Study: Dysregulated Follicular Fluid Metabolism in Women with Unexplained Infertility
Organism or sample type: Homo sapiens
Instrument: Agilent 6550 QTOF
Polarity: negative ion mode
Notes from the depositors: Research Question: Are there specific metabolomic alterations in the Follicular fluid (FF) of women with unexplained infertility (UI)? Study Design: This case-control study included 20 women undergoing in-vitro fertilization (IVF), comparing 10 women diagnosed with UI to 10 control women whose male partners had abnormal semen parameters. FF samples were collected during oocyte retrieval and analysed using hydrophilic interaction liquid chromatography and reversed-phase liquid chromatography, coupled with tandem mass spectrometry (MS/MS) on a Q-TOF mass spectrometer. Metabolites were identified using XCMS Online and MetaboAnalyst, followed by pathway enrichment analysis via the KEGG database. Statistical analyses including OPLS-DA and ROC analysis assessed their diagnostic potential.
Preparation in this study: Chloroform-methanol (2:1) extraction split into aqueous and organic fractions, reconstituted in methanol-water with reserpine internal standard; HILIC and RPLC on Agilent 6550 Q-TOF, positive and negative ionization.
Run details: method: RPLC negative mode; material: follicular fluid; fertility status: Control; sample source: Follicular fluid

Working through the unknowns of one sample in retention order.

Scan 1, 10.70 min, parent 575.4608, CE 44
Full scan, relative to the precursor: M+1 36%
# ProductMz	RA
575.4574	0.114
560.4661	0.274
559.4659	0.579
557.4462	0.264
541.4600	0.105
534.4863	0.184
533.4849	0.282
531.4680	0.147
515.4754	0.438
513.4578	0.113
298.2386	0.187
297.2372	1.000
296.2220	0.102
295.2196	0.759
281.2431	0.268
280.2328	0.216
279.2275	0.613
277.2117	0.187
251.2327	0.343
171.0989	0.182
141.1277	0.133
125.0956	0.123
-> Ion formula C36H63O5-; adduct and structure open. A better scan would help confirm this. Some main peaks are unassigned, so the spectrum may be mixed.

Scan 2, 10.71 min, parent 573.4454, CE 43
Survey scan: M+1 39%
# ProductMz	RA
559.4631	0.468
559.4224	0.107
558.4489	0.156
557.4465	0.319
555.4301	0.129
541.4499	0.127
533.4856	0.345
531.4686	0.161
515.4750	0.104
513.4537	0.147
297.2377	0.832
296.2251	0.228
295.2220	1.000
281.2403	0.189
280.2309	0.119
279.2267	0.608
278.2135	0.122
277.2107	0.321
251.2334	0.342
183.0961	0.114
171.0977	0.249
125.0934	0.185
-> Tentative composition C34H62NaO5-. Another ion of the same compound would help confirm this.

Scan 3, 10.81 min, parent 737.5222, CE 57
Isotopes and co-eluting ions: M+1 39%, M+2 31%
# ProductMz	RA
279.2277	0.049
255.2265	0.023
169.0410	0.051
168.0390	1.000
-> Tentative composition C39H77ClN2O6P-. The selected precursor is its M+2 isotope peak.

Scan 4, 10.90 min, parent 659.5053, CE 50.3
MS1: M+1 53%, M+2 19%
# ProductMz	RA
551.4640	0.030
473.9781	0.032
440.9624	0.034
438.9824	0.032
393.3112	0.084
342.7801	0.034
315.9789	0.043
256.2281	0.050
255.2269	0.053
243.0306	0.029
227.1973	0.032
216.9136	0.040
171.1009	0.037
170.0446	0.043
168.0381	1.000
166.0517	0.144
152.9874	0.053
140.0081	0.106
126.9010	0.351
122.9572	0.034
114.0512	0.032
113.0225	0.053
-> Tentative composition C36H72N2O6P-. A better scan would help confirm this.

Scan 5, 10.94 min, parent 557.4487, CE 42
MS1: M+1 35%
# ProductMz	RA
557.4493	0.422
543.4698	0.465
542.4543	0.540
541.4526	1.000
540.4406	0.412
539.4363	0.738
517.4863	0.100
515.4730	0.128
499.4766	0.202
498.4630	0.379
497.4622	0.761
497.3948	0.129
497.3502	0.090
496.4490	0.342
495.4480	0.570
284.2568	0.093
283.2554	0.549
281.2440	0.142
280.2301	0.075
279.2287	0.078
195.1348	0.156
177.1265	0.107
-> Losses from the precursor: H2O to 539.4363. Tentative formulas, best first: C31H61N2O6- (score 0.90, explains 41%). If right, neutral C31H62N2O6, [M-H]-. If C31H61N2O6-: fragments: 539.4363 C31H59N2O5-, 497.3948 C28H53N2O5-, 495.4480 C30H59N2O3-, 177.1265 C12H17O-.

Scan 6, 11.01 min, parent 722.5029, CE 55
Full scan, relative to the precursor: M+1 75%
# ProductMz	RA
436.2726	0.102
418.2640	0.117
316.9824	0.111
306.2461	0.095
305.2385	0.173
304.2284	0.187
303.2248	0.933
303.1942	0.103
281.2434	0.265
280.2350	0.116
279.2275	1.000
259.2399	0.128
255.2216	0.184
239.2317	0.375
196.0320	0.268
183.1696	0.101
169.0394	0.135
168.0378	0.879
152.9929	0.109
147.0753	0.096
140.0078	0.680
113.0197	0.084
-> Tentative composition C41H73NO7P-. A better scan would help confirm this.

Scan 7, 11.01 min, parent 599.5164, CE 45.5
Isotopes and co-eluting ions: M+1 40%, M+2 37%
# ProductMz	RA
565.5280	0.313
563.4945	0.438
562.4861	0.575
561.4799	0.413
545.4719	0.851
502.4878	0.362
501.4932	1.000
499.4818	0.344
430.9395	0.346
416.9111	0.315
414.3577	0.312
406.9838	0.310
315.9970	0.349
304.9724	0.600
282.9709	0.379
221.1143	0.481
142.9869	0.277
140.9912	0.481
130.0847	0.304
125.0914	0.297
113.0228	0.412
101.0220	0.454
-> Losses from the precursor: H2S to 565.5280, 2 H2O to 563.4945.

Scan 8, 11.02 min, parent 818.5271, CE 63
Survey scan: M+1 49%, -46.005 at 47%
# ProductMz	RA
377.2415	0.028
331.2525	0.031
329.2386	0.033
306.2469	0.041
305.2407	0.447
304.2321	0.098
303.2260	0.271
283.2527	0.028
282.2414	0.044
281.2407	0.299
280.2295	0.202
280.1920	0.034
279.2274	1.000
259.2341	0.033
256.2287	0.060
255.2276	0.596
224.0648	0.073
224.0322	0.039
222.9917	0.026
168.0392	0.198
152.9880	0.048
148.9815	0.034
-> Tentative composition C44H78NNaO9P-. Another ion of the same compound would help confirm this.

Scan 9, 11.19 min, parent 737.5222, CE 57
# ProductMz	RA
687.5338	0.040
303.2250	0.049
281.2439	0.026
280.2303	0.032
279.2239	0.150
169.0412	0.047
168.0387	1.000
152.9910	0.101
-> Tentative composition C39H77ClN2O6P-. The selected precursor is its M+2 isotope peak.

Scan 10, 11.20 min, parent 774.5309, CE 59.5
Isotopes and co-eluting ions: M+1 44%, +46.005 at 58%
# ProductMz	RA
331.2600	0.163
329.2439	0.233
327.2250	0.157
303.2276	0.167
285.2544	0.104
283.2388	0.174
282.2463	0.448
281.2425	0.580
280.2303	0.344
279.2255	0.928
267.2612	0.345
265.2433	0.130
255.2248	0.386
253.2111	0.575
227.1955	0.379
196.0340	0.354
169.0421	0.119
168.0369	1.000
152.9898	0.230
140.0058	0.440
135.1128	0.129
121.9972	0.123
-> Unknown.

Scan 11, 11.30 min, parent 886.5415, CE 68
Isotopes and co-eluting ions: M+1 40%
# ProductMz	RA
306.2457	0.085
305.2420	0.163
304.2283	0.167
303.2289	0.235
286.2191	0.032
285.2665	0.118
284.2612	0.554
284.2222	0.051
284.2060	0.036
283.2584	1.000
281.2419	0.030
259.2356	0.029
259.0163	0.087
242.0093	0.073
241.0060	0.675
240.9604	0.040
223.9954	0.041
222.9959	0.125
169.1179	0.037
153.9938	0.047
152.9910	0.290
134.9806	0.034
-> Ion formula C47H82O13P-; adduct and structure open. The selected precursor is its M+1 isotope peak.

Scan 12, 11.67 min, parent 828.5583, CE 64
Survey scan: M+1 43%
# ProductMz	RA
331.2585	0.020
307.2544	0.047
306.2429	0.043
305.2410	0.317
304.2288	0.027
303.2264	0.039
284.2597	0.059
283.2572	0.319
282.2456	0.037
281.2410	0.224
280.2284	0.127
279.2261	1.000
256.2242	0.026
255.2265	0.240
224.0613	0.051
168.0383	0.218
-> Ion formula C45H81NO10P-; adduct and structure open. The selected precursor is its M+2 isotope peak.

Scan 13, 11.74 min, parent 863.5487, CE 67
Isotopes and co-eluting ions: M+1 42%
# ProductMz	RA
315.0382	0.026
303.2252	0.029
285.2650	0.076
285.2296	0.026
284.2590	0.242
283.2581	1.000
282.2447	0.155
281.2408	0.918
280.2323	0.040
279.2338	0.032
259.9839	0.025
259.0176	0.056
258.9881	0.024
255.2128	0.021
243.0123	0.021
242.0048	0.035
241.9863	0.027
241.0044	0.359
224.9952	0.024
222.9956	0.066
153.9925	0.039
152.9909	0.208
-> Tentative composition C45H82O13P-. The selected precursor is its M+2 isotope peak.

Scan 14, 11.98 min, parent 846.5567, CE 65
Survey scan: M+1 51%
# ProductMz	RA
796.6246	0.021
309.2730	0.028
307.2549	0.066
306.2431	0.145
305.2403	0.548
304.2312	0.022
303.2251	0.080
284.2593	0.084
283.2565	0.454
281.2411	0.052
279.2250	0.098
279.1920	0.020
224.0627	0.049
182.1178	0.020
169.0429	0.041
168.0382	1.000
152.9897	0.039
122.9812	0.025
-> Tentative composition C48H81NO9P-.

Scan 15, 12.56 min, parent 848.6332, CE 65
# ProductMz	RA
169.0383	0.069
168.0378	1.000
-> Tentative composition C46H91NO10P-. Some main peaks are unassigned, so the spectrum may be mixed.

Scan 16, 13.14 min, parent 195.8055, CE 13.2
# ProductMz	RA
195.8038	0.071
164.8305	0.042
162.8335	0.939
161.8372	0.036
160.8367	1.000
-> Likely inorganic or metal-containing ion. Confidence 0.80.

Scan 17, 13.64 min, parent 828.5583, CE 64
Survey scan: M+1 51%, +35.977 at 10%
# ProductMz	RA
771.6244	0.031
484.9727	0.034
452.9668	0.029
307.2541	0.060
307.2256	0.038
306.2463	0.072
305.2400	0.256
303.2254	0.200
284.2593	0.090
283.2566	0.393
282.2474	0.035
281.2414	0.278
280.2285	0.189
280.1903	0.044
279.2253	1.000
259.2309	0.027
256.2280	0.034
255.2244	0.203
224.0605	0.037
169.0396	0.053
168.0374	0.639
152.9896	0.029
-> Tentative composition C45H81NO10P-. The selected precursor is its M+2 isotope peak.

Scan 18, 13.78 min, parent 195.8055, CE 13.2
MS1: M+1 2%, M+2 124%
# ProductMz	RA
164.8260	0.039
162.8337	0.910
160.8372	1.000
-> Likely inorganic or metal-containing ion. Confidence 0.80.

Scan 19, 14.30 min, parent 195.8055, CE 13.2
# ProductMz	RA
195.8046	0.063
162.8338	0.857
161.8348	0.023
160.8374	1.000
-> Likely inorganic or metal-containing ion. Confidence 0.80.

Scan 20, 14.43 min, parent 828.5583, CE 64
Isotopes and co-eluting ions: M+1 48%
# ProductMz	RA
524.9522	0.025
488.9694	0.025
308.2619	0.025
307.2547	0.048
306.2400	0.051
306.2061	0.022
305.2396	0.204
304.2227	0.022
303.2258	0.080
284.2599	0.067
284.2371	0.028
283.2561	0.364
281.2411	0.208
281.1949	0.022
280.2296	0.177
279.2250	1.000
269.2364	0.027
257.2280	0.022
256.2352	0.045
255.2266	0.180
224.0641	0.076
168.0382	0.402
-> Tentative composition C45H81NO10P-. The selected precursor is its M+2 isotope peak.

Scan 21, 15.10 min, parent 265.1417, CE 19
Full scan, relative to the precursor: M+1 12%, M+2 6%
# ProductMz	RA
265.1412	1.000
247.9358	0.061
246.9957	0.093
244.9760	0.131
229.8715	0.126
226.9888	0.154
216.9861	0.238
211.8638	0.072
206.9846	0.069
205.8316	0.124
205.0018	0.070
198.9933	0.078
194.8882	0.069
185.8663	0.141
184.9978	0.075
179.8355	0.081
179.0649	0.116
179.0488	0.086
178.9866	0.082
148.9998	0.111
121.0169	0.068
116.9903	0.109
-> Tentative composition C15H21O4-. A better scan would help confirm this.

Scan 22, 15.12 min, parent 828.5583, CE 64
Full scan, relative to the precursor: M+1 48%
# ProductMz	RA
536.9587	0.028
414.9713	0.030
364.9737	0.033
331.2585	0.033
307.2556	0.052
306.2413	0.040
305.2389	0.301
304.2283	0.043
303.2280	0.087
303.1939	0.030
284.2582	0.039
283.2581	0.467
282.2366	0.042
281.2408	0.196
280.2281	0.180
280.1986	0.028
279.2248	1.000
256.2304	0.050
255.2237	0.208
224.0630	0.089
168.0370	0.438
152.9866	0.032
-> Tentative composition C45H81NO10P-. The selected precursor is its M+2 isotope peak.
